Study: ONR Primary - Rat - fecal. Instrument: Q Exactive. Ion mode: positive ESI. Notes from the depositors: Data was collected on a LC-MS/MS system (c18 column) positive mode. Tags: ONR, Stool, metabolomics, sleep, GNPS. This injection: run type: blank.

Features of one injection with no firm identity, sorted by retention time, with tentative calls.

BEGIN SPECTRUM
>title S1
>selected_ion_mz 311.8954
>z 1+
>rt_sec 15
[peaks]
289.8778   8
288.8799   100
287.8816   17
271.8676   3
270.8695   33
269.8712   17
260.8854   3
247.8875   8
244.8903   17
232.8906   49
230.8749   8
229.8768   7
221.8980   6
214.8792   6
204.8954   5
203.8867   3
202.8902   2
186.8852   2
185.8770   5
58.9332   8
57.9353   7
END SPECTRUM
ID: Reads as inorganic or metal-containing ion.

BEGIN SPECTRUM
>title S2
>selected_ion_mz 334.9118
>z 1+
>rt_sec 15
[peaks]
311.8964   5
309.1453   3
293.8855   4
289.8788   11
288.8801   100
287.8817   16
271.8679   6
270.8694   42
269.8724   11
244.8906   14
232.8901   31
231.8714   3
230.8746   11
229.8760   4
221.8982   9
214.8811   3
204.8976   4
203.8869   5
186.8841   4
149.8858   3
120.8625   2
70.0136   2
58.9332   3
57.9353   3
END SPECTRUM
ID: Reads as inorganic or metal-containing ion.

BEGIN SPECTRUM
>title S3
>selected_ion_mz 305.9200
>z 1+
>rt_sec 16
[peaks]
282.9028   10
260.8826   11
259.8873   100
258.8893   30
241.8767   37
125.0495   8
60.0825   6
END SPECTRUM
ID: Reads as inorganic or metal-containing ion.

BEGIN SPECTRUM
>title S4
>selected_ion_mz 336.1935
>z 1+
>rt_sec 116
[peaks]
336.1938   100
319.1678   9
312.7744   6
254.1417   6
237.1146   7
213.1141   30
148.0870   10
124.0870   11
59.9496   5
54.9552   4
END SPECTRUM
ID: Tentative composition C18H22N7+.
Fragment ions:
  m/z 336.1938 C18H22N7+ precursor
  m/z 319.1678 C18H19N6+ loss of NH3
  m/z 237.1146 C14H13N4+ loss of C4H9N3
  m/z 213.1141 C12H13N4+ loss of C6H9N3
  m/z 148.0870 C8H10N3+ loss of C10H12N4
  m/z 124.0870 C6H10N3+

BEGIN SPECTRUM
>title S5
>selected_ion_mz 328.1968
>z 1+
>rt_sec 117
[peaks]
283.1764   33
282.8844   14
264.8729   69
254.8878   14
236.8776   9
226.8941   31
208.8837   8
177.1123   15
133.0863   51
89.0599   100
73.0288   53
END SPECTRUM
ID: Tentatively O=COCCOCCOCCOCCOCCOCCO or a related isomer (C13H26O8, [M+NH4]+). Class: Carboxylic acids and derivatives.
Candidates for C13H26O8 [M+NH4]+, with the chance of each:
  O=COCCOCCOCCOCCOCCOCCO, p=0.41
  not listed, p=0.59
Fragment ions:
  m/z 283.1764 C12H27O7+ loss of CH3NO
  m/z 177.1123 C8H17O4+ loss of C5H13NO4
  m/z 133.0863 C6H13O3+ loss of C7H17NO5
  m/z 89.0599 C4H9O2+
  m/z 73.0288 C3H5O2+

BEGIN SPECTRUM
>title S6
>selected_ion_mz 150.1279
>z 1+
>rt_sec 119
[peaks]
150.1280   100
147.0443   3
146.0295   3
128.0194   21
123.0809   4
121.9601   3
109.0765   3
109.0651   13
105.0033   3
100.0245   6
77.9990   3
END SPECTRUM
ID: Tentative composition C10H16N+.

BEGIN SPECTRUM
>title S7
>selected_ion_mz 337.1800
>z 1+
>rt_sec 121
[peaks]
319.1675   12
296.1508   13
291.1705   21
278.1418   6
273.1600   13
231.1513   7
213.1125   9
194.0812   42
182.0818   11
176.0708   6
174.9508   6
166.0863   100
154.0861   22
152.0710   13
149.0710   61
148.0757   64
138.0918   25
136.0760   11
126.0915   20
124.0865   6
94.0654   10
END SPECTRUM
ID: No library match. No formula scored well.

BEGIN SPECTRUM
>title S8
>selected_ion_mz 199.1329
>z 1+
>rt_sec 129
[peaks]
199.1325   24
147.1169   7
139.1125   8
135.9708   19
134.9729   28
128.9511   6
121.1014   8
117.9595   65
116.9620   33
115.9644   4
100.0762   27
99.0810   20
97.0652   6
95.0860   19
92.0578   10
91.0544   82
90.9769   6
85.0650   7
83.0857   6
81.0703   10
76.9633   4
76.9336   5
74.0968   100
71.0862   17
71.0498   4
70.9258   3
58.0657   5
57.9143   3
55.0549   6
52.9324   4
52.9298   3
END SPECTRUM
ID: Tentative composition C11H19O3+. Much of the strong signal is not assigned to this ion.

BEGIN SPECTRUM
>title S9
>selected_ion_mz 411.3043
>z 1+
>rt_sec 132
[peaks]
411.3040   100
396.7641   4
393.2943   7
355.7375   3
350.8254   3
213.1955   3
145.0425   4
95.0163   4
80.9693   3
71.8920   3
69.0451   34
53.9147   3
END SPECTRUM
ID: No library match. Ranked ion formulas (unconfirmed): C23H43N2O2S+, score 0.28; C19H43N2O7+, score 0.12. Losses from the precursor: H2O to 393.2943.

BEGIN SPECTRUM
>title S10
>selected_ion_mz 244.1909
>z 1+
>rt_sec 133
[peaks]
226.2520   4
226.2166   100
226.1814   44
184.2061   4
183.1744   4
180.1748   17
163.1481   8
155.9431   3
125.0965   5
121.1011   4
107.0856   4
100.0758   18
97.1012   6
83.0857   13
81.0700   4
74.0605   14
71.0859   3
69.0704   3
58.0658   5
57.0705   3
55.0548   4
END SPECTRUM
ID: Ion C13H26NO3+, likely [M+H]+ of C13H25NO3; structure open.
Candidates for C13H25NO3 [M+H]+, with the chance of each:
  13-amino-13-oxotridecanoic acid, NC(=O)CCCCCCCCCCCC(=O)O (in silico), p=0.09
  N-Undecanoylglycine, CCCCCCCCCCC(=O)NCC(=O)O, p=0.05
  not listed, p=0.86
Fragment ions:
  m/z 226.1814 C13H24NO2+ loss of H2O
  m/z 180.1748 C12H22N+ loss of CH2O2 + H2O
  m/z 163.1481 C12H19+ loss of CH7NO3
  m/z 125.0965 C8H13O+ loss of C5H13NO2
  m/z 100.0758 C5H10NO+ loss of C8H16O2
  m/z 97.1012 C7H13+ loss of C6H13NO3
  m/z 83.0857 C6H11+ loss of C7H15NO3
  m/z 81.0700 C6H9+ loss of C7H17NO3
  m/z 74.0605 C3H8NO+ loss of C10H18O2
  m/z 58.0658 C3H8N+ loss of C10H18O3

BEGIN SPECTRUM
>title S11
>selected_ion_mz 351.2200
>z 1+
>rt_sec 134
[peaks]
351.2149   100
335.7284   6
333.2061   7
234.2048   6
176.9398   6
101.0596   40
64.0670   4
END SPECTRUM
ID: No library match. Ranked ion formulas (unconfirmed): C17H35O5S+, score 0.10.

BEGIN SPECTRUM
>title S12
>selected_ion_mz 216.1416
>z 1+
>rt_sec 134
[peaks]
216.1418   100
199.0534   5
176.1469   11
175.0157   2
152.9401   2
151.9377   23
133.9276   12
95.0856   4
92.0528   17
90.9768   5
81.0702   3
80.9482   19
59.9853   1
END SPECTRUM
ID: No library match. No formula scored well.

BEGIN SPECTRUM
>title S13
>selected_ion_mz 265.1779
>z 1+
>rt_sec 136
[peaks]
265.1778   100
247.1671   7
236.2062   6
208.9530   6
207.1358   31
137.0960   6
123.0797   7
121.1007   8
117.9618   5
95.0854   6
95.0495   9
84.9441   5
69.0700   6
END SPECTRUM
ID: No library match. No formula scored well. Losses from the precursor: H2O to 247.1671.

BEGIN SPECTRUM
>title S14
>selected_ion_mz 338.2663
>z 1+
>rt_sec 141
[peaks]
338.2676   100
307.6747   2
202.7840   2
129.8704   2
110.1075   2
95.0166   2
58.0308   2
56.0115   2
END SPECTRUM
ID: The ion is C18H37NNaO3+. Another ion of the same compound would help confirm this.

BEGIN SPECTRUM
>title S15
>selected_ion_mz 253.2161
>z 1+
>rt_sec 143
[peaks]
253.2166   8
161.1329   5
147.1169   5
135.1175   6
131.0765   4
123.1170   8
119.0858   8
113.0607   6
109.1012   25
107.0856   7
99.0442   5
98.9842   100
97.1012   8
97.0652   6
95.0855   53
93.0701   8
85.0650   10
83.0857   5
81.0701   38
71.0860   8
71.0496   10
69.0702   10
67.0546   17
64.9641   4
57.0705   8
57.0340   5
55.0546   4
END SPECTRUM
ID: The ion is C16H29O2+.
Fragment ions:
  m/z 253.2166 C16H29O2+ precursor
  m/z 135.1175 C10H15+ loss of C6H14O2
  m/z 123.1170 C9H15+ loss of C7H14O2
  m/z 119.0858 C9H11+ loss of C7H18O2
  m/z 113.0607 C6H9O2+ loss of C10H20
  m/z 109.1012 C8H13+ loss of C8H16O2
  m/z 107.0856 C8H11+ loss of C8H18O2
  m/z 99.0442 C5H7O2+ loss of C11H22
  m/z 97.1012 C7H13+ loss of C9H16O2
  m/z 97.0652 C6H9O+ loss of C10H20O
  m/z 95.0855 C7H11+ loss of C9H18O2
  m/z 93.0701 C7H9+ loss of C9H20O2
  m/z 85.0650 C5H9O+ loss of C11H20O
  m/z 83.0857 C6H11+ loss of C10H18O2
  m/z 81.0701 C6H9+ loss of C10H20O2
  m/z 71.0860 C5H11+ loss of C11H18O2
  m/z 71.0496 C4H7O+ loss of C12H22O
  m/z 69.0702 C5H9+ loss of C11H20O2
  m/z 67.0546 C5H7+ loss of C11H22O2
  m/z 57.0705 C4H9+ loss of C12H20O2
  m/z 57.0340 C3H5O+ loss of C13H24O
  m/z 55.0546 C4H7+ loss of C12H22O2

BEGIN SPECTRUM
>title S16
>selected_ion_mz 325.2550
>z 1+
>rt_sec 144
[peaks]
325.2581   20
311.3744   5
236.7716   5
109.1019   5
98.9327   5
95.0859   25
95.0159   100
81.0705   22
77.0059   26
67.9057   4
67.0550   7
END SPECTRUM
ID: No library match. No formula scored well.
